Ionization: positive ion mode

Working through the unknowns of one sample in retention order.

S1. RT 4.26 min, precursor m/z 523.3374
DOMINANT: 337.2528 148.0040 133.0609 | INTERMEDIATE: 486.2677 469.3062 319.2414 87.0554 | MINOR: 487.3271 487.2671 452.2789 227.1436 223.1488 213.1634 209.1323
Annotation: [M+H]+ of C28H46N2O7; probably Asn-CA, CC(CCC(=O)NC(CC(N)=O)C(=O)O)C1CCC2C3C(O)CC4CC(O)CCC4(C)C3CC(O)C12C or a near isomer. Likely class: Steroids and steroid derivatives.
Structure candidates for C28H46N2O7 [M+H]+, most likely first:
Asn-CA, CC(CCC(=O)NC(CC(N)=O)C(=O)O)C1CCC2C3C(O)CC4CC(O)CCC4(C)C3CC(O)C12C, p=24%
none of these, p=76%
Peaks:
m/z 87.0554 C3H7N2O+
m/z 133.0609 C4H9N2O3+
m/z 209.1323 C16H17+
m/z 213.1634 C16H21+
m/z 223.1488 C17H19+
m/z 227.1436 C16H19O+
m/z 452.2789 C28H38NO4+ (loss of H9NO3)
m/z 469.3062 C28H41N2O4+ (loss of 3 H2O)

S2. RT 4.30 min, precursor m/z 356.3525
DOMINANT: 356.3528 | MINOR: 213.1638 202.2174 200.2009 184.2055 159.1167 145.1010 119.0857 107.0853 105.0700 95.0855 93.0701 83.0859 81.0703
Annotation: Best ion formula, uncertain: C22H46NO2+. The call may need more than this one scan.
Peaks:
m/z 81.0703 C6H9+
m/z 83.0859 C6H11+
m/z 93.0701 C7H9+
m/z 95.0855 C7H11+
m/z 105.0700 C8H9+
m/z 107.0853 C8H11+
m/z 119.0857 C9H11+
m/z 184.2055 C12H26N+ (loss of C10H20O2)
m/z 200.2009 C12H26NO+ (loss of C10H20O)
m/z 202.2174 C12H28NO+ (loss of C10H18O)
m/z 356.3528 C22H46NO2+ (precursor)

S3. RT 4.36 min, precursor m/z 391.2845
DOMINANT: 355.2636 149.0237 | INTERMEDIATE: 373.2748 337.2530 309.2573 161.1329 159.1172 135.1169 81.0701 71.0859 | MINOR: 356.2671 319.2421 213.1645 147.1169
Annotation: [M+H]+ of C24H38O4; probably 12-Ketolithocholic acid, CC(CCC(=O)O)C1CCC2C3CCC4CC(O)CCC4(C)C3CC(=O)C12C or a near isomer.
Structure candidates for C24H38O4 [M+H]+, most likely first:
12-Ketolithocholic acid, CC(CCC(=O)O)C1CCC2C3CCC4CC(O)CCC4(C)C3CC(=O)C12C, p=28%
3beta-Hydroxy-11-oxo-5beta-cholan-24-oic Acid, CC(CCC(=O)O)C1CCC2C3CCC4CC(O)CCC4(C)C3C(=O)CC12C, p=12%
3alpha,7beta-Dihydroxy-5beta-chol-22-en-24-oic Acid, CC(C=CC(=O)O)C1CCC2C3C(O)CC4CC(O)CCC4(C)C3CCC12C, p=6%
7beta-Hydroxy-12-oxo-5beta-cholan-24-oic Acid, CC(CCC(=O)O)C1CCC2C3C(O)CC4CCCCC4(C)C3CC(=O)C12C, p=5%
none of these, p=49%
Peaks:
m/z 71.0859 C5H11+
m/z 81.0701 C6H9+
m/z 135.1169 C10H15+
m/z 147.1169 C11H15+
m/z 149.0237 C8H5O3+
m/z 159.1172 C12H15+
m/z 161.1329 C12H17+
m/z 213.1645 C16H21+ (loss of C8H18O4)
m/z 309.2573 C23H33+ (loss of CH6O4)
m/z 319.2421 C24H31+ (loss of H8O4)
m/z 337.2530 C24H33O+ (loss of 3 H2O)
m/z 355.2636 C24H35O2+ (loss of 2 H2O)
m/z 373.2748 C24H37O3+ (loss of H2O)

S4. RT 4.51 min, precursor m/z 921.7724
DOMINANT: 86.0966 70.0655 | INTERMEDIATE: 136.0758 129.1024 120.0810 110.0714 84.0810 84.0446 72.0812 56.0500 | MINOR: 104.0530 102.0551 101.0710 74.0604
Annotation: Low-mass fragments fit 136.0758 C8H10NO+, 129.1024 C6H13N2O+, 120.0810 C8H10N+, 110.0714 C5H8N3+, 102.0551 C4H8NO2+, 101.0710 C4H9N2O+, 86.0966 C5H12N+, 84.0810 C5H10N+, 84.0446 C4H6NO+, 74.0604 C3H8NO+, 72.0812 C4H10N+, 70.0655 C4H8N+, 56.0500 C3H6N+. No confident formula. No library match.

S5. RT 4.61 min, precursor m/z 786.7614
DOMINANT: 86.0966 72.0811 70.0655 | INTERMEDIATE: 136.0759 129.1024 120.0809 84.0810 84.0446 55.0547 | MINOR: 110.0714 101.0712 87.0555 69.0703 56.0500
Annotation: Low-mass fragments fit 136.0759 C8H10NO+, 129.1024 C6H13N2O+, 120.0809 C8H10N+, 110.0714 C5H8N3+, 101.0712 C4H9N2O+, 87.0555 C3H7N2O+, 86.0966 C5H12N+, 84.0810 C5H10N+, 84.0446 C4H6NO+, 72.0811 C4H10N+, 70.0655 C4H8N+, 69.0703 C5H9+, 56.0500 C3H6N+, 55.0547 C4H7+. No confident formula. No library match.

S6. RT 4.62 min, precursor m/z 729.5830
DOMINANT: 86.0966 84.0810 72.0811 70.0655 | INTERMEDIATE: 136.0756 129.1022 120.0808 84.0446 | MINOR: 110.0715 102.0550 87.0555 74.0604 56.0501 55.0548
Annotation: Low-mass fragments fit 136.0756 C8H10NO+, 129.1022 C6H13N2O+, 120.0808 C8H10N+, 110.0715 C5H8N3+, 102.0550 C4H8NO2+, 87.0555 C3H7N2O+, 86.0966 C5H12N+, 84.0810 C5H10N+, 84.0446 C4H6NO+, 74.0604 C3H8NO+, 72.0811 C4H10N+, 70.0655 C4H8N+, 56.0501 C3H6N+, 55.0548 C4H7+. No confident formula. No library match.

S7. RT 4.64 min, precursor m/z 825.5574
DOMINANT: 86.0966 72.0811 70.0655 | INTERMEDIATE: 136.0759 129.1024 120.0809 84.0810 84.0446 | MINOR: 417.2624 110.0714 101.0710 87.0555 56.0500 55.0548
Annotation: Low-mass fragments fit 136.0759 C8H10NO+, 129.1024 C6H13N2O+, 120.0809 C8H10N+, 110.0714 C5H8N3+, 101.0710 C4H9N2O+, 87.0555 C3H7N2O+, 86.0966 C5H12N+, 84.0810 C5H10N+, 84.0446 C4H6NO+, 72.0811 C4H10N+, 70.0655 C4H8N+, 56.0500 C3H6N+, 55.0548 C4H7+. No confident formula. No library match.

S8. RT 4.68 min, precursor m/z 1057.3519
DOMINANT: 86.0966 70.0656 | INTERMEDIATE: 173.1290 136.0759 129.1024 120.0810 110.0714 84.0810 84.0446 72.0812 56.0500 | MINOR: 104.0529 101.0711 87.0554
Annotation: Low-mass fragments fit 173.1290 C8H17N2O2+, 136.0759 C8H10NO+, 129.1024 C6H13N2O+, 120.0810 C8H10N+, 110.0714 C5H8N3+, 101.0711 C4H9N2O+, 87.0554 C3H7N2O+, 86.0966 C5H12N+, 84.0810 C5H10N+, 84.0446 C4H6NO+, 72.0812 C4H10N+, 70.0656 C4H8N+, 56.0500 C3H6N+. No confident formula. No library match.

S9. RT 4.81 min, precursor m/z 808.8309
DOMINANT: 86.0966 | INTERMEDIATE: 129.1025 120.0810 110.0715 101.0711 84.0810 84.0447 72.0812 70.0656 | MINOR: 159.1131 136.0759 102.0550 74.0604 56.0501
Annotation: Low-mass fragments fit 159.1131 C7H15N2O2+, 136.0759 C8H10NO+, 129.1025 C6H13N2O+, 120.0810 C8H10N+, 110.0715 C5H8N3+, 102.0550 C4H8NO2+, 101.0711 C4H9N2O+, 86.0966 C5H12N+, 84.0810 C5H10N+, 84.0447 C4H6NO+, 74.0604 C3H8NO+, 72.0812 C4H10N+, 70.0656 C4H8N+, 56.0501 C3H6N+. No confident formula. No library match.

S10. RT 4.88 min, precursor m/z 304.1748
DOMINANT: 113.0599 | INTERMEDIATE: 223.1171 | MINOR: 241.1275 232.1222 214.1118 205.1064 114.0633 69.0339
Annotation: [M+NH4]+ of C14H22O6, probably C=C(C)C(=O)OCCOCCOCCOC(=O)C(=C)C.
Structure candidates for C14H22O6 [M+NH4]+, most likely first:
C=C(C)C(=O)OCCOCCOCCOC(=O)C(=C)C, p=71%
none of these, p=29%
Peaks:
m/z 113.0599 C6H9O2+ (piece *CCOC(=O)C(=C)C)
m/z 223.1171 C9H19O6+ (loss of C5H7N)

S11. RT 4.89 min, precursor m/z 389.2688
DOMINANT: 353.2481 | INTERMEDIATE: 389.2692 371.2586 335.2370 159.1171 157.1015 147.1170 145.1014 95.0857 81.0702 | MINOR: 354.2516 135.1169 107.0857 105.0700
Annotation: [M+H-2H2O]+ of C24H40O6; probably CC(CCC(=O)O)C1CCC2C3C(O)C(O)C4CC(O)CCC4(C)C3CC(O)C12C or a near isomer.
Structure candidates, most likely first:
3beta,7alpha,12alpha-Trihydroxychol-5-en-24-oic Acid, CC(CCC(=O)O)C1CCC2C3C(O)C=C4CC(O)CCC4(C)C3CC(O)C12C as [M+H-H2O]+, p=11%
CC(CCC(=O)O)C1CCC2C3C(O)C(O)C4CC(O)CCC4(C)C3CC(O)C12C as [M+H-2H2O]+, p=5%
CC(CCC(=O)O)C1CCC2C3C(=O)C(O)C4CC(O)CCC4(C)C3CCC12C as [M+H-H2O]+, p=4%
none of these, p=80%
Peaks:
m/z 81.0702 C6H9+
m/z 95.0857 C7H11+
m/z 105.0700 C8H9+
m/z 107.0857 C8H11+
m/z 135.1169 C10H15+
m/z 145.1014 C11H13+
m/z 147.1170 C11H15+
m/z 157.1015 C12H13+
m/z 159.1171 C12H15+
m/z 335.2370 C24H31O+ (loss of 3 H2O)
m/z 353.2481 C24H33O2+ (loss of 2 H2O)
m/z 371.2586 C24H35O3+ (loss of H2O)
m/z 389.2692 C24H37O4+ (precursor)

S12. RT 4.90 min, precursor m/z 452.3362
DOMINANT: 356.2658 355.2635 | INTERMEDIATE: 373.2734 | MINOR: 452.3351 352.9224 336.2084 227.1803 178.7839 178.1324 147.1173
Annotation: Best ion formula, uncertain: C26H46NO5+. Likely class: Steroids and steroid derivatives.
Peaks:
m/z 147.1173 C11H15+
m/z 227.1803 C17H23+
m/z 355.2635 C24H35O2+ (loss of C2H11NO3)
m/z 373.2734 C24H37O3+ (loss of C2H9NO2)
m/z 452.3351 C26H46NO5+ (precursor)

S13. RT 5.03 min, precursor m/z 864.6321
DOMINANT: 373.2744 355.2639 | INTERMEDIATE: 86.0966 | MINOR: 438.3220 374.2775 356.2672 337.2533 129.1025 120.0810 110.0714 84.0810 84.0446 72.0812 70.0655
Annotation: Low-mass fragments fit 129.1025 C6H13N2O+, 120.0810 C8H10N+, 86.0966 C5H12N+, 84.0810 C5H10N+, 84.0446 C4H6NO+, 72.0812 C4H10N+, 70.0655 C4H8N+. No confident formula. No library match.

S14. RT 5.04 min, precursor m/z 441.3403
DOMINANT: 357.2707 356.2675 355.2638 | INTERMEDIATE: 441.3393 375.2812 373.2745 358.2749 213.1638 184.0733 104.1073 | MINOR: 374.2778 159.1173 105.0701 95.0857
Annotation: Low-mass fragments fit 159.1173 C12H15+, 105.0701 C8H9+, 104.1073 C5H14NO+, 95.0857 C7H11+. No confident formula. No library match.

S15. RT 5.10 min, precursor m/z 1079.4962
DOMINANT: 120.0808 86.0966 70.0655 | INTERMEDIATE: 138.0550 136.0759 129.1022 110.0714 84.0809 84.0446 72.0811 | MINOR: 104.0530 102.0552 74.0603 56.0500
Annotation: Low-mass fragments fit 138.0550 C7H8NO2+, 136.0759 C8H10NO+, 129.1022 C6H13N2O+, 120.0808 C8H10N+, 110.0714 C5H8N3+, 102.0552 C4H8NO2+, 86.0966 C5H12N+, 84.0809 C5H10N+, 84.0446 C4H6NO+, 74.0603 C3H8NO+, 72.0811 C4H10N+, 70.0655 C4H8N+, 56.0500 C3H6N+. No confident formula. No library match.

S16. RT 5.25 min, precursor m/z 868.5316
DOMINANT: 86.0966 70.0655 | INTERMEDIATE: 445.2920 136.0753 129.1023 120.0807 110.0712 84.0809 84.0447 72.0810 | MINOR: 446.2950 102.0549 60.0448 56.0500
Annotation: Low-mass fragments fit 129.1023 C6H13N2O+, 120.0807 C8H10N+, 110.0712 C5H8N3+, 102.0549 C4H8NO2+, 86.0966 C5H12N+, 84.0809 C5H10N+, 84.0447 C4H6NO+, 72.0810 C4H10N+, 70.0655 C4H8N+, 60.0448 C2H6NO+, 56.0500 C3H6N+. No confident formula. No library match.

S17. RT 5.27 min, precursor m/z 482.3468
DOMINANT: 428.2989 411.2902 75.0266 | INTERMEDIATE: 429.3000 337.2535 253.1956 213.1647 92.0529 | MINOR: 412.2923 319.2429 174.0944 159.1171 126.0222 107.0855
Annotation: Ion C27H48NO6+, likely [M+NH4]+ of C27H44O6; structure open. This scan alone may not settle the call.
Structure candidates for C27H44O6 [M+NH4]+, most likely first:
CC(CC=CC(CO)C(=O)O)C1CCC2C3C(O)CC4CC(O)CCC4(C)C3CC(O)C12C, p=28%
CC(=CCCC(C)C1CCC2C3C(O)CC4CC(O)CC(O)C4(C)C3CC(O)C12C)C(=O)O, p=4%
none of these, p=68%
Peaks:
m/z 107.0855 C8H11+
m/z 159.1171 C12H15+
m/z 213.1647 C16H21+
m/z 253.1956 C19H25+
m/z 319.2429 C24H31+ (loss of C3H17NO6)
m/z 337.2535 C24H33O+ (loss of C3H15NO5)
m/z 411.2902 C27H39O3+ (loss of H9NO3)
m/z 429.3000 C27H41O4+ (loss of 2 H2O + NH3)

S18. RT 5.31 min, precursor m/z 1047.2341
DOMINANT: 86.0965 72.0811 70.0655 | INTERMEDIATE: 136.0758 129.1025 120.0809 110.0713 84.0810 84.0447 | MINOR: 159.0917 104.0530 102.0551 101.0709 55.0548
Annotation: Low-mass fragments fit 159.0917 C10H11N2+, 136.0758 C8H10NO+, 129.1025 C6H13N2O+, 120.0809 C8H10N+, 110.0713 C5H8N3+, 102.0551 C4H8NO2+, 101.0709 C4H9N2O+, 86.0965 C5H12N+, 84.0810 C5H10N+, 84.0447 C4H6NO+, 72.0811 C4H10N+, 70.0655 C4H8N+, 55.0548 C4H7+. No confident formula. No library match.

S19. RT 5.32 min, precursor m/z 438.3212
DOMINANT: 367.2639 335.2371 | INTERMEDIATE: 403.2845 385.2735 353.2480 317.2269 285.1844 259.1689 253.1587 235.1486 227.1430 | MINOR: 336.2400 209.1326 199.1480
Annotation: Tentatively COC(=O)CCC(C)C1CCC2C3C(=O)CC4CC(O)CCC4(C)C3CC(O)C12C (C25H40O5, [M+NH4]+). Likely class: Steroids and steroid derivatives.
Structure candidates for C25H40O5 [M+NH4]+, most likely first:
COC(=O)CCC(C)C1CCC2C3C(=O)CC4CC(O)CCC4(C)C3CC(O)C12C, p=65%
none of these, p=35%
Peaks:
m/z 199.1480 C15H19+
m/z 209.1326 C16H17+
m/z 227.1430 C16H19O+
m/z 235.1486 C18H19+
m/z 335.2371 C24H31O+ (loss of CH13NO4)
m/z 353.2480 C24H33O2+ (loss of CH11NO3)
m/z 367.2639 C25H35O2+ (loss of H9NO3)
m/z 385.2735 C25H37O3+ (loss of 2 H2O + NH3)
m/z 403.2845 C25H39O4+ (loss of H2O + NH3)

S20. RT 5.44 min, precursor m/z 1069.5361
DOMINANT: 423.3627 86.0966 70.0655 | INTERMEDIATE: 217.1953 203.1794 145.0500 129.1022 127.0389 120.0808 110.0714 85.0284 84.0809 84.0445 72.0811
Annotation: Low-mass fragments fit 129.1022 C6H13N2O+, 127.0389 C6H7O3+, 120.0808 C8H10N+, 110.0714 C5H8N3+, 86.0966 C5H12N+, 85.0284 C4H5O2+, 84.0809 C5H10N+, 84.0445 C4H6NO+, 72.0811 C4H10N+, 70.0655 C4H8N+. No confident formula. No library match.

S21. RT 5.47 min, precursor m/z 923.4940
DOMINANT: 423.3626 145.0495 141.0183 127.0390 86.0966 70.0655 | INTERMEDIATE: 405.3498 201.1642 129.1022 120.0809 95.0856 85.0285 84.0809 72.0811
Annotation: Low-mass fragments fit 129.1022 C6H13N2O+, 127.0390 C6H7O3+, 120.0809 C8H10N+, 95.0856 C7H11+, 86.0966 C5H12N+, 85.0285 C4H5O2+, 84.0809 C5H10N+, 72.0811 C4H10N+, 70.0655 C4H8N+. No confident formula. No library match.

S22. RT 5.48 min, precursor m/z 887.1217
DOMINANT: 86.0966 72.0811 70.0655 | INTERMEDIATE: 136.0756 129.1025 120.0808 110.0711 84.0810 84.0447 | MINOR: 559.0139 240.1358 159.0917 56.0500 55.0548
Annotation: Low-mass fragments fit 159.0917 C10H11N2+, 136.0756 C8H10NO+, 129.1025 C6H13N2O+, 120.0808 C8H10N+, 110.0711 C5H8N3+, 86.0966 C5H12N+, 84.0810 C5H10N+, 84.0447 C4H6NO+, 72.0811 C4H10N+, 70.0655 C4H8N+, 56.0500 C3H6N+, 55.0548 C4H7+. No confident formula. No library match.

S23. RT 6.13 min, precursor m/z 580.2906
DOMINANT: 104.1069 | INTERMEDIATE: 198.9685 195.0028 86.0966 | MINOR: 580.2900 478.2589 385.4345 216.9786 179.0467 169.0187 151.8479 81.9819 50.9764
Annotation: Low-mass fragments fit 104.1069 C5H14NO+, 86.0966 C5H12N+. No confident formula. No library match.

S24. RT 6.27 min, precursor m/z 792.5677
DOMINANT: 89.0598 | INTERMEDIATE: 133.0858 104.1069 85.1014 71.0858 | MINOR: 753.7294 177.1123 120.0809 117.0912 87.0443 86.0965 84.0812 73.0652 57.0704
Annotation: [M+NH4]+ of C38H78O15; a weak lead is CCCCCCCCCCOCCOCCOCCOCCOCCOCCOCCOCCOCCOCCOCCOCCOCCOCCO or something close to it.
Structure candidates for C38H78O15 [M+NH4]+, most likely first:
CCCCCCCCCCOCCOCCOCCOCCOCCOCCOCCOCCOCCOCCOCCOCCOCCOCCO, p=68%
none of these, p=32%
Peaks:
m/z 57.0704 C4H9+
m/z 71.0858 C5H11+
m/z 73.0652 C4H9O+
m/z 85.1014 C6H13+
m/z 87.0443 C4H7O2+
m/z 89.0598 C4H9O2+
m/z 117.0912 C6H13O2+
m/z 133.0858 C6H13O3+
m/z 177.1123 C8H17O4+

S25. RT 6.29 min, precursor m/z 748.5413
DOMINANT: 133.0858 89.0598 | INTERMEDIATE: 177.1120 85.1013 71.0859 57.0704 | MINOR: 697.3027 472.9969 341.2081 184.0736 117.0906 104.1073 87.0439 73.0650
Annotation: [M+NH4]+ of C36H74O14; a weak lead is CCCCCCCCCCOCCOCCOCCOCCOCCOCCOCCOCCOCCOCCOCCOCCOCCO or something close to it. Likely class: Organooxygen compounds.
Structure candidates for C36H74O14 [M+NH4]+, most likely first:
CCCCCCCCCCOCCOCCOCCOCCOCCOCCOCCOCCOCCOCCOCCOCCOCCO, p=60%
none of these, p=40%
Peaks:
m/z 57.0704 C4H9+
m/z 71.0859 C5H11+
m/z 73.0650 C4H9O+
m/z 85.1013 C6H13+
m/z 87.0439 C4H7O2+
m/z 89.0598 C4H9O2+
m/z 117.0906 C6H13O2+
m/z 133.0858 C6H13O3+
m/z 177.1120 C8H17O4+

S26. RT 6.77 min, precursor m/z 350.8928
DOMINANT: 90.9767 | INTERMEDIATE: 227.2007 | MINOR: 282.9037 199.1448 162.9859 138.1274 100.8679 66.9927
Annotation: Likely inorganic or metal-containing ion.

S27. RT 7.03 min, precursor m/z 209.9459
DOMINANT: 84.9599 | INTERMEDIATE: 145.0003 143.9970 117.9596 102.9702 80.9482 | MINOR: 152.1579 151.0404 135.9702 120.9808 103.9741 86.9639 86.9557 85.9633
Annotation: Likely inorganic or metal-containing ion.
